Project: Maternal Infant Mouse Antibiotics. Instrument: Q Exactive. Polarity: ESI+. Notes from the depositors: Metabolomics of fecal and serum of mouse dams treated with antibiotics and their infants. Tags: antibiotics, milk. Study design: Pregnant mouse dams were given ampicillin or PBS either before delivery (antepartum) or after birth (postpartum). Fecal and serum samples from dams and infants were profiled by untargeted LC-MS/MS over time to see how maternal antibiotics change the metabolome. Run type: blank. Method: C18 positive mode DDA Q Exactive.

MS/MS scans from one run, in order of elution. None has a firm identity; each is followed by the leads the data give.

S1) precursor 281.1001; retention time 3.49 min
strong (>30%): 281.100 [precursor]
medium (5-30%): 221.079 [C10H14NaO4+ loss of C2H4O2] 97.065 [C6H9O+] 59.050 [C3H7O+] 139.076 [C8H11O2+] 101.060 [C5H9O2+]
weak (<5%): 144.927 90.977 82.945 193.894 137.096 [C9H13O+] 228.870 75.031 85.057
Call: Ion formula probably C12H18NaO6+.

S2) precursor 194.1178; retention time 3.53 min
strong (>30%): 194.118 [precursor] 163.039 135.044 [C8H7O2+ loss of C3H9N]
medium (5-30%): 58.066 [C3H8N+] 135.117 [C10H15+ loss of CHNO2] 137.096 [C9H13O+ loss of C2H3NO] 89.060 130.017
weak (<5%): 136.048 164.042 177.128 107.086 [C8H11+ loss of C3H5NO2] 121.101 [C9H13+ loss of C2H3NO2] 126.972 149.962 111.081 [C7H11O+ loss of C4H5NO] 59.050 [C3H7O+] 172.978
Call: Ion C11H16NO2+, likely [M+H]+ of C11H15NO2; structure open.

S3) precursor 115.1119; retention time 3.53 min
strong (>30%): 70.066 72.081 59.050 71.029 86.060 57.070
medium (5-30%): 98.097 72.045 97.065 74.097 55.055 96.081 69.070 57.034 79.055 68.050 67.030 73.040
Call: Precursor loses C2H6O to 69.070, C4H8 to 59.050. Low-mass fragments fit 74.097 C4H12N+, 72.081 C4H10N+, 70.066 C4H8N+, 69.070 C5H9+, 59.050 C3H7O+, 57.070 C4H9+, 57.034 C3H5O+, 55.055 C4H7+.

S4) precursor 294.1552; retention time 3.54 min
strong (>30%): 157.050 [C7H9O4+] 90.977 158.964
medium (5-30%): 171.138 [C10H19O2+] 59.050 [C3H7O+] 203.091 [C9H15O5+ loss of C3H9NO2] 87.081 [C5H11O+] 237.091 80.948 133.049 [C5H9O4+] 123.081 [C8H11O+] 158.053 129.018 [C5H5O4+] 209.096
weak (<5%): 105.018 [C3H5O4+] 226.952
Call: [M+NH4]+ of C12H20O7, probably Triethyl citrate, CCOC(=O)CC(O)(CC(=O)OCC)C(=O)OCC. Likely class: Carboxylic acids and derivatives.
Possible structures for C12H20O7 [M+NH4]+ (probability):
Triethyl citrate, CCOC(=O)CC(O)(CC(=O)OCC)C(=O)OCC (87%)
none of these (13%)

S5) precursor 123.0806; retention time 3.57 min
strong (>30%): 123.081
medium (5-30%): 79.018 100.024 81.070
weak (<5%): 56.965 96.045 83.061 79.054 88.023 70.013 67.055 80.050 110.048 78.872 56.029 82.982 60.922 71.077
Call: Ion C8H11O+, likely [M+H]+ of C8H10O; structure open.

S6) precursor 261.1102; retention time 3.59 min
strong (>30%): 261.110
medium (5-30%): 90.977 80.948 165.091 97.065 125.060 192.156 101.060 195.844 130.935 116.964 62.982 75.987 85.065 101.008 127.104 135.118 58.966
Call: Composition C13H18NaO4+; not identified further. Another ion of the same compound would help confirm this.

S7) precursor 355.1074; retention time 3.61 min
strong (>30%): 259.119 [C13H15N4O2+ loss of CH4O3S] 305.071 [C13H13N4O3S+ loss of CH6O2] 90.977
medium (5-30%): 220.935 243.088 [C12H11N4O2+] 244.096 [C12H12N4O2+•] 260.123 306.074 257.103 [C13H13N4O2+ loss of CH6O3S] 288.922 200.082 [C11H10N3O+] 323.082 [C13H15N4O4S+ loss of CH4O] 168.077 [C7H10N3O2+] 156.012 [C6H6NO2S+]
weak (<5%): 245.100
Call: Ion C14H19N4O5S+, likely [M+H]+ of C14H18N4O5S; structure open. This scan alone may not settle the call.

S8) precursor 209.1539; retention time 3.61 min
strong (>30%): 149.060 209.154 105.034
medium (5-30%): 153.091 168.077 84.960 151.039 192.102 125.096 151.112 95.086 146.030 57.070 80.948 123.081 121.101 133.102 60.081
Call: Composition C13H21O2+; not identified further. This scan alone may not settle the call.

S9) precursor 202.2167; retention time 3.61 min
strong (>30%): 109.101 [C8H13+ loss of C4H15NO] 202.217 [precursor] 186.050
medium (5-30%): 127.112 125.006 128.144 165.164 95.086 [C7H11+] 81.070 [C6H9+] 62.061 123.117 110.105 107.086
weak (<5%): 109.065 169.086 167.143 184.206 [C12H26N+ loss of H2O] 123.081
Call: Ion formula probably C12H28NO+.

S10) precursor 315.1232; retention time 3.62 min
strong (>30%): 149.060 [C9H9O2+ from *CCOC(=O)c1ccccc1]
medium (5-30%): 105.034 [C7H5O+ benzoyl] 150.063
Call: [M+H]+ of C18H18O5, probably Diethylene glycol dibenzoate, O=C(OCCOCCOC(=O)c1ccccc1)c1ccccc1.
Possible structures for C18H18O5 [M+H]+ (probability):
Diethylene glycol dibenzoate, O=C(OCCOCCOC(=O)c1ccccc1)c1ccccc1 (84%)
none of these (16%)

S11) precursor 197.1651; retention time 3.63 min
strong (>30%): 197.165 [precursor] 97.065 [C6H9O+] 62.982 154.159 [C10H20N+ loss of HNCO]
medium (5-30%): 95.086 [C7H11+] 109.101 [C8H13+ loss of C3H8N2O] 123.081 [C8H11O+ loss of C3H10N2] 113.071 [C5H9N2O+ loss of C6H12] 137.132 [C10H17+ loss of CH4N2O] 81.070 [C6H9+] 137.096 [C9H13O+ loss of C2H8N2] 58.066 [C3H8N+] 139.076 74.097 [C4H12N+] 98.097 [C6H12N+ loss of C5H9NO] 121.101 [C9H13+ loss of C2H8N2O] 135.117 [C10H15+ loss of CH6N2O] 69.070 [C5H9+]
Call: Ion C11H21N2O+, likely [M+H]+ of C11H20N2O; structure open.

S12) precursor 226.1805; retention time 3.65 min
strong (>30%): 90.977 226.180 [precursor] 180.175 [C12H22N+ loss of CH2O2] 81.070 [C6H9+] 163.148 [C12H19+ loss of CH5NO2]
medium (5-30%): 83.086 [C6H11+] 95.086 [C7H11+] 121.101 [C9H13+] 107.086 [C8H11+] 208.170 [C13H22NO+ loss of H2O] 97.101 [C7H13+] 209.154 [C13H21O2+ loss of NH3] 69.070 [C5H9+] 55.055 [C4H7+] 93.070 [C7H9+] 67.055 [C5H7+] 57.070 [C4H9+] 181.159 [C12H21O+ loss of CH3NO]
Call: Ion formula probably C13H24NO2+.

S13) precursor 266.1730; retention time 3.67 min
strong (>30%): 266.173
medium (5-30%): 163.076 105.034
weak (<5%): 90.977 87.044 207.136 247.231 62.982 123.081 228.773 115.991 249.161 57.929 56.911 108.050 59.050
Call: Low-mass fragments fit 87.044 C4H7O2+, 59.050 C3H7O+.

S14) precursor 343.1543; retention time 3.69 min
strong (>30%): 163.076 [C10H11O2+] 105.034 [C7H5O+]
medium (5-30%): 164.079
weak (<5%): 106.037
Call: [M+H]+ of C20H22O5; best candidate, uncertain: Di(propylene glycol) dibenzoate, CC(COCC(C)OC(=O)c1ccccc1)OC(=O)c1ccccc1. Likely class: Benzene and substituted derivatives.
Possible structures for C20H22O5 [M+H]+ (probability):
Di(propylene glycol) dibenzoate, CC(COCC(C)OC(=O)c1ccccc1)OC(=O)c1ccccc1 (61%)
2-(2-benzoyloxypropoxy)propyl benzoate, CC(COC(=O)c1ccccc1)OCC(C)OC(=O)c1ccccc1 (11%)
3-(3-benzoyloxypropoxy)propyl benzoate, O=C(OCCCOCCCOC(=O)c1ccccc1)c1ccccc1 (10%)
2-(1-benzoyloxypropan-2-yloxy)propyl benzoate, CC(COC(=O)c1ccccc1)OC(C)COC(=O)c1ccccc1 (9%)
none of these (9%)

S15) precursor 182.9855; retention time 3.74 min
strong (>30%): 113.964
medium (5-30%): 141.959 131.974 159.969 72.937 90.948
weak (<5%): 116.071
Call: Likely inorganic or metal-containing ion.

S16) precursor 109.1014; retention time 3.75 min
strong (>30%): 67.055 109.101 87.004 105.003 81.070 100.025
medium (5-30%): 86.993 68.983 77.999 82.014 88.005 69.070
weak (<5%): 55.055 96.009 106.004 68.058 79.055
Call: Composition C8H13+; not identified further. May be an in-source fragment.

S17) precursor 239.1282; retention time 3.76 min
strong (>30%): 105.034 [C7H5O+] 163.076 [C10H11O2+ loss of C3H8O2] 59.050 [C3H7O+]
medium (5-30%): 164.079 106.037 149.060 [C9H9O2+ loss of C4H10O2] 123.081 [C8H11O+]
weak (<5%): 57.034 [C3H5O+] 60.053
Call: Ion formula probably C13H19O4+.

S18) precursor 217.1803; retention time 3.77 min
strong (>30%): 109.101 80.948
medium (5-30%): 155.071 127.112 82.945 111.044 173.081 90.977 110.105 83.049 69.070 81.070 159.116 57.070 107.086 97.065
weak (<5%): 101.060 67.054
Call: Ion C12H25O3+, likely [M+H]+ of C12H24O3; structure open.

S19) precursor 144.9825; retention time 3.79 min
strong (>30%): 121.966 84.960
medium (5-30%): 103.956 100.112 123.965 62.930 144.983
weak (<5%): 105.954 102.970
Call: Likely inorganic or metal-containing ion.

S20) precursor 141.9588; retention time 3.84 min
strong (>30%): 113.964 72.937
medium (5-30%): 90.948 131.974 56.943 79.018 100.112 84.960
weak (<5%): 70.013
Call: Likely inorganic or metal-containing ion.

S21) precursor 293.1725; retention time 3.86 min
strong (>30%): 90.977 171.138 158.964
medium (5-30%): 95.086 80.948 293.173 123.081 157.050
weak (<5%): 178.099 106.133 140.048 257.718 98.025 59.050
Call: Ion formula probably C15H26NaO4+. Another ion of the same compound would help confirm this. Some main peaks are unassigned, so the spectrum may be mixed.

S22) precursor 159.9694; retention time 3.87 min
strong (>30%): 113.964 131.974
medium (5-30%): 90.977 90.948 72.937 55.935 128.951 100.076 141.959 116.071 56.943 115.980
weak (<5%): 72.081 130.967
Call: Likely inorganic or metal-containing ion.

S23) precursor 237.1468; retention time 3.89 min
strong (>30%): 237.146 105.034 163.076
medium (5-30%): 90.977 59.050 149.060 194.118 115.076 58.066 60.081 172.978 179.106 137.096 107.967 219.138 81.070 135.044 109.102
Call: Composition C12H22NaO3+; not identified further. Another ion of the same compound would help confirm this.

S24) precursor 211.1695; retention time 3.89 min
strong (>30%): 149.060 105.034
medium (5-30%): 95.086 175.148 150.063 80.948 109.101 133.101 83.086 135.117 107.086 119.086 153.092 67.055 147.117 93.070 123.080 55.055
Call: Ion C13H23O2+, likely [M+H]+ of C13H22O2; structure open. Some main peaks are unassigned, so the spectrum may be mixed.

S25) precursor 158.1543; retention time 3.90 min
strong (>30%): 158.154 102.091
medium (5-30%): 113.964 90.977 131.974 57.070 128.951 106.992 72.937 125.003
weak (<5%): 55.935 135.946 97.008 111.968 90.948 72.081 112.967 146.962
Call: Composition C9H20NO+; not identified further.
